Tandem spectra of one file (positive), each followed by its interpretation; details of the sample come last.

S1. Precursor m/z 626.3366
strong (>30%): 183.1495 [C10H19N2O+] 211.1444 [C11H19N2O2+] 273.1347 [C14H17N4O2+] 301.1299 [C15H17N4O3+]
medium (5-30%): 70.0650 [C4H8N+] 116.0703 [C5H10NO2+] 184.1527 212.1477 229.1551 [C11H21N2O3+] 274.1378 302.1324 326.2077 [C16H28N3O4+] 398.1822 [C20H24N5O4+]
weak (<5%): 188.0452 327.2106 399.1854
Best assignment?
C31H44N7O7+; most likely C31H43N7O7 as [M+H]+. No structure assigned. RT 24.3 min.

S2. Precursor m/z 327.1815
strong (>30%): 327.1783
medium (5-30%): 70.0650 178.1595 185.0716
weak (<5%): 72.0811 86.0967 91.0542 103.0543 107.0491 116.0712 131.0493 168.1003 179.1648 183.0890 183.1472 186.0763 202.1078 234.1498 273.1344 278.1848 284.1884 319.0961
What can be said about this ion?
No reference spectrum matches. No formula scored well. Low-mass fragments fit 116.0712 C5H10NO2+, 107.0491 C7H7O+, 103.0543 C8H7+, 91.0542 C7H7+, 86.0967 C5H12N+, 72.0811 C4H10N+, 70.0650 C4H8N+. Possible markers: 86.0967 (leucine or isoleucine immonium), 70.0650 (proline immonium). RT 24.3 min.

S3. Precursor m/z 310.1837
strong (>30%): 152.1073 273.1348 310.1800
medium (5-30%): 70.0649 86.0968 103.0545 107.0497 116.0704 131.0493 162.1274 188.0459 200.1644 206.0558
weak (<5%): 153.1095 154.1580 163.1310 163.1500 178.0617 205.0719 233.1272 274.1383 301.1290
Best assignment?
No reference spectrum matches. No formula scored well. Low-mass fragments fit 162.1274 C11H16N+, 152.1073 C9H14NO+, 116.0704 C5H10NO2+, 107.0497 C7H7O+, 103.0545 C8H7+, 86.0968 C5H12N+, 70.0649 C4H8N+. Possible markers: 70.0649 (proline immonium). RT 24.3 min.

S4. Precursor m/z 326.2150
strong (>30%): 178.1591 [C12H20N+ (loss of C9H8O2)] 326.2121 [C21H28NO2+ (precursor)]
medium (5-30%): 70.0652 [C4H8N+] 103.0539 [C8H7+] 107.0493 [C7H7O+] 131.0492 [C9H7O+ (loss of C12H21NO)] 179.1624 185.0698
weak (<5%): 81.0700 86.0976 116.0698 [C5H10NO2+] 121.0651 [C8H9O+] 123.1157 149.0605 [C9H9O2+ (loss of C12H19N)] 168.1024 [C9H14NO2+ (loss of C12H14)] 188.0439 196.0969 197.1078 207.1270 273.1343 278.1862 280.2086
Which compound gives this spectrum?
Tentative composition C21H28NO2+. RT 24.3 min.

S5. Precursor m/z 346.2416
strong (>30%): 174.1276 [C12H16N+ (loss of C9H16O3)] 220.1336 [C13H18NO2+ (loss of C8H14O)]
medium (5-30%): 70.0650 [C4H8N+] 81.0695 [C6H9+] 91.0546 [C7H7+] 95.0853 [C7H11+] 107.0857 [C8H11+] 109.1007 [C8H13+] 120.0804 [C8H10N+] 181.1345 221.1369
weak (<5%): 67.0545 [C5H7+] 69.0700 [C5H9+] 79.0540 86.0967 93.0699 [C7H9+] 97.0634 121.1009 [C9H13+] 123.1170 [C9H15+] 175.1319 202.1083
What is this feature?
C21H32NO3+; most likely C21H31NO3 as [M+H]+. No structure assigned. Class: Carboxylic acids and derivatives. RT 24.4 min.

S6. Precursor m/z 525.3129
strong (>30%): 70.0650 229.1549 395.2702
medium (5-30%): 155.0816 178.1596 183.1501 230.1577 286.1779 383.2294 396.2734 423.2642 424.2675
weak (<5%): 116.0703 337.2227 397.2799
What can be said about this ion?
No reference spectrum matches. Candidate ion formulas, none certain: C29H41N4O5+ 0.10. Low-mass fragments fit 155.0816 C7H11N2O2+, 70.0650 C4H8N+. Possible markers: 70.0650 (proline immonium). RT 24.4 min.

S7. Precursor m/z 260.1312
strong (>30%): 186.1282 [C13H16N+ (loss of C2H2O3)] 214.1233 [C14H16NO+ (loss of CH2O2)]
medium (5-30%): 91.0545 [C7H7+ (loss of C8H11NO3)] 187.1308 199.0858 200.0710 [C12H10NO2+ (loss of C3H8O)] 215.1262 227.0816
Identity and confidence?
C15H18NO3+; most likely C15H17NO3 as [M+H]+. No structure assigned. Class: Carboxylic acids and derivatives. RT 24.4 min.

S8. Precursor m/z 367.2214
strong (>30%): 105.0702 367.2174 [C23H28FN2O+ (precursor)]
medium (5-30%): 180.1756 [C12H22N+ (loss of C11H6FNO)] 238.1804 263.1550
weak (<5%): 70.0653 [C4H8N+] 72.0808 86.0969 [C5H12N+] 106.0732 188.0694 191.0620 194.1911 [C13H24N+ (loss of C10H4FNO)] 207.1498 209.1083 221.1288 247.1220 263.1179 [C17H15N2O+ (loss of C6H13F)] 264.1594 276.1615 285.1150 294.2434 321.1345
What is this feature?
Tentative composition C23H28FN2O+. RT 24.5 min.

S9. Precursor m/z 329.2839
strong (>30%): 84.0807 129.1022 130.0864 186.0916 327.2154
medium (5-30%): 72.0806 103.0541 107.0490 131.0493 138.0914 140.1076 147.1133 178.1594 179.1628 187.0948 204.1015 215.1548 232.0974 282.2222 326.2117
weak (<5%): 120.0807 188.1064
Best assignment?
Tentative composition C18H37N2O3+. RT 24.5 min.

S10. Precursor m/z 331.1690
strong (>30%): 138.0917 [C8H12NO+ (loss of C10H11NO3)] 186.0916 [C12H12NO+ (loss of C6H11NO3)] 329.2238
medium (5-30%): 72.0808 [C4H10N+] 84.0808 [C5H10N+] 129.1027 [C6H13N2O+] 130.0865 [C6H12NO2+] 140.1071 [C8H14NO+ (loss of C10H9NO3)] 187.0949 215.1547 [C14H19N2+ (loss of C4H4O4)] 232.0973 [C13H14NO3+ (loss of C5H9NO)] 282.2221 283.2254 328.2272
weak (<5%): 120.0809 [C8H10N+] 139.0953 184.0760 188.1072 204.1027 [C12H14NO2+ (loss of C6H9NO2)]
Which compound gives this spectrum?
Ion formula C18H23N2O4+; adduct and structure open. Class: Carboxylic acids and derivatives. A better scan would help confirm this. RT 24.5 min.

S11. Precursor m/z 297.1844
strong (>30%): 72.0806 [C4H10N+] 86.0963 [C5H12N+] 152.1077 [C9H14NO+ (loss of C6H11NO3)] 186.1492 [C10H20NO2+ (loss of C5H5NO2)] 200.1651 [C11H22NO2+ (loss of C4H3NO2)] 239.1187
medium (5-30%): 69.0696 [C5H9+] 79.0553 95.0864 [C7H11+] 96.0449 [C5H6NO+] 107.0868 124.0415 140.1446 153.1087 154.1602 [C10H20N+ (loss of C5H5NO4)] 156.1023 [C8H14NO2+ (loss of C7H11NO2)] 184.0969 [C9H14NO3+ (loss of C6H11NO)] 217.0240 237.1389 240.1215 253.1337 282.1120
What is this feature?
Tentative composition C15H25N2O4+. This spectrum alone may not be enough to confirm it. RT 24.6 min.

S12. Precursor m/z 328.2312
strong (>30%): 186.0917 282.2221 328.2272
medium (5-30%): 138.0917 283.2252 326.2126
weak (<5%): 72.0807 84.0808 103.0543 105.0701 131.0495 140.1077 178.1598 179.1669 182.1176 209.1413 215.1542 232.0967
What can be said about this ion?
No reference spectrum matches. Candidate ion formulas, none certain: C21H30NO2+ 0.60. If right, neutral C21H29NO2, [M+H]+. If C21H30NO2+: assigned ions: 282.2221 C20H28N+, 186.0917 C12H12NO+, 182.1176 C10H16NO2+, 138.0917 C8H12NO+, 105.0701 C8H9+, 72.0807 C4H10N+. Precursor loses CH2O2 to 282.2221. RT 24.6 min.

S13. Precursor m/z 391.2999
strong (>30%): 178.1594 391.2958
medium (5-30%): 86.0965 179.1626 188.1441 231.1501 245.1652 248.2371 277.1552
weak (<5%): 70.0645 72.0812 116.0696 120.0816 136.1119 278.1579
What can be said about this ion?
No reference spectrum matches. Candidate ion formulas, none certain: C23H39N2O3+ 0.88. If right, neutral C23H38N2O3, [M+H]+. If C23H39N2O3+: fragments: 277.1552 C15H21N2O3+, 248.2371 C17H30N+, 245.1652 C15H21N2O+, 231.1501 C14H19N2O+, 188.1441 C13H18N+, 178.1594 C12H20N+, 136.1119 C9H14N+, 86.0965 C5H12N+, 70.0645 C4H8N+. RT 24.6 min.

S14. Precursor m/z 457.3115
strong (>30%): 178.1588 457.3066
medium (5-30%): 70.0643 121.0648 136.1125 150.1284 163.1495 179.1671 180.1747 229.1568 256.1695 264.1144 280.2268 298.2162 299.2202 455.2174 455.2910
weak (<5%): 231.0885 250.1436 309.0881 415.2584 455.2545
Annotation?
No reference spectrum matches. Candidate ion formulas, none certain: C27H41N2O4+ 0.13. Low-mass fragments fit 150.1284 C10H16N+, 136.1125 C9H14N+, 121.0648 C8H9O+. RT 24.7 min.

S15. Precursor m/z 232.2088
strong (>30%): 232.2063 [C16H26N+ (precursor)]
medium (5-30%): 86.0961 [C5H12N+ (loss of C11H14)] 149.1194 [C10H15N+•] 176.1431 [C12H18N+ (loss of C4H8)] 188.1441 [C13H18N+ (loss of C3H8)] 190.1592 [C13H20N+ (loss of C3H6)]
weak (<5%): 58.9600 69.0698 [C5H9+ (loss of C11H17N)] 72.0822 84.9591 91.0546 [C7H7+ (loss of C9H19N)] 99.9869 113.9864 148.1127 [C10H14N+ (loss of C6H12)] 162.1296 163.1346 178.1603 182.0980 189.1501 202.1583 [C14H20N+ (loss of C2H6)] 203.1670 [C14H21N+•] 204.1752 [C14H22N+ (loss of C2H4)]
Identity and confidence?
Tentative composition C16H26N+. RT 24.7 min.

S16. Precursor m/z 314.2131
strong (>30%): 200.1646 [C11H22NO2+ (loss of C7H7Na)]
medium (5-30%): 86.0965 [C5H12N+] 154.1598 [C10H20N+ (loss of C8H9NaO2)] 200.1413 [C12H19NNa+ (loss of C6H10O2)] 201.1685 312.1958 314.2095 [C18H29NNaO2+ (precursor)]
weak (<5%): 121.1015 164.1431
Best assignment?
Tentative composition C18H29NNaO2+. Another ion of the same compound would help confirm this. RT 24.7 min.

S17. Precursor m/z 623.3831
strong (>30%): 229.1549 [C11H21N2O3+] 282.1454 [C13H20N3O4+]
medium (5-30%): 70.0650 [C4H8N+] 230.1579 254.1508 [C12H20N3O3+] 283.1479
weak (<5%): 183.1503 211.1445 263.1390
What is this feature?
Tentative composition C30H51N6O8+. RT 24.7 min.

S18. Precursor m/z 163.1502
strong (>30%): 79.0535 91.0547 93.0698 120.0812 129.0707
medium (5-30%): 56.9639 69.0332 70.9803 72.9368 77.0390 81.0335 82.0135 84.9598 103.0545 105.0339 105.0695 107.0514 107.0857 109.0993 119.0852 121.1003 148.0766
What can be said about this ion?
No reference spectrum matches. No formula scored well. Precursor loses C4H8 to 107.0857. Low-mass fragments fit 107.0857 C8H11+, 91.0547 C7H7+, 77.0390 C6H5+. Possible markers: 91.0547 (benzyl or tropylium). RT 24.8 min.

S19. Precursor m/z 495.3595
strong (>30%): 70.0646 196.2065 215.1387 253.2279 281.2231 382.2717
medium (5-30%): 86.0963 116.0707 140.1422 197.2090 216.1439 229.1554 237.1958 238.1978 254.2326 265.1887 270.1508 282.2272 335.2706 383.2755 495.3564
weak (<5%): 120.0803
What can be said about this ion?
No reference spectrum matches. No formula scored well. Low-mass fragments fit 116.0707 C5H10NO2+, 86.0963 C5H12N+, 70.0646 C4H8N+. Possible markers: 70.0646 (proline immonium). RT 24.8 min.

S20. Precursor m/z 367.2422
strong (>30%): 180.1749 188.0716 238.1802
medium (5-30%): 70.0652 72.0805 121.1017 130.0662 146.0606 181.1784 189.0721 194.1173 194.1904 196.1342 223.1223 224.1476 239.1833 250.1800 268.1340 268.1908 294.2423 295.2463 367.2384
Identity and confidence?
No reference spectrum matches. Candidate ion formulas, none certain: C23H31N2O2+ 0.30. Low-mass fragments fit 121.1017 C9H13+, 72.0805 C4H10N+, 70.0652 C4H8N+. RT 24.8 min.

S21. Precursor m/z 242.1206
strong (>30%): 70.0649 [C4H8N+ (loss of C11H8O2)] 98.0600 [C5H8NO+ (loss of C10H8O)] 120.0803 [C8H10N+ (loss of C7H6O2)] 168.0804 [C12H10N+ (loss of C3H6O2)] 182.0957 [C13H12N+ (loss of C2H4O2)] 196.1123 [C14H14N+ (loss of CH2O2)] 200.1078 [C13H14NO+ (loss of C2H2O)]
medium (5-30%): 67.0546 [C5H7+ (loss of C10H9NO2)] 84.9591 86.0969 91.0541 [C7H7+ (loss of C8H9NO2)] 93.0687 97.1020 113.9861 131.0025 172.1119 [C12H14N+ (loss of C3H2O2)] 180.0791 197.1191 198.0898 217.1324 224.1072 [C15H14NO+ (loss of H2O)] 242.1172 [C15H16NO2+ (precursor)]
Which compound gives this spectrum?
Tentative composition C15H16NO2+. RT 24.8 min.

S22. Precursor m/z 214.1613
strong (>30%): 214.1594 [C15H20N+ (precursor)]
medium (5-30%): 184.1126 [C13H14N+ (loss of C2H6)] 185.1194 [C13H15N+•]
weak (<5%): 69.0691 [C5H9+ (loss of C10H11N)] 70.0668 72.0805 [C4H10N+ (loss of C11H10)] 79.0539 [C6H7+ (loss of C9H13N)] 81.0700 [C6H9+ (loss of C9H11N)] 84.9595 91.0536 97.0652 107.0865 171.1053 172.1106 182.0947 185.0719 186.1269 187.1243 199.1346 212.1064 212.1469
Annotation?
C15H20N+; most likely C15H19N as [M+H]+. No structure assigned. RT 24.9 min.

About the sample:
Mass spectrometer: maXis
Preparation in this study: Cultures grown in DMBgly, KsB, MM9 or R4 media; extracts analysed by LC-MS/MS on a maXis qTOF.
Sample metadata: run type: medium control; medium: MM9
Study: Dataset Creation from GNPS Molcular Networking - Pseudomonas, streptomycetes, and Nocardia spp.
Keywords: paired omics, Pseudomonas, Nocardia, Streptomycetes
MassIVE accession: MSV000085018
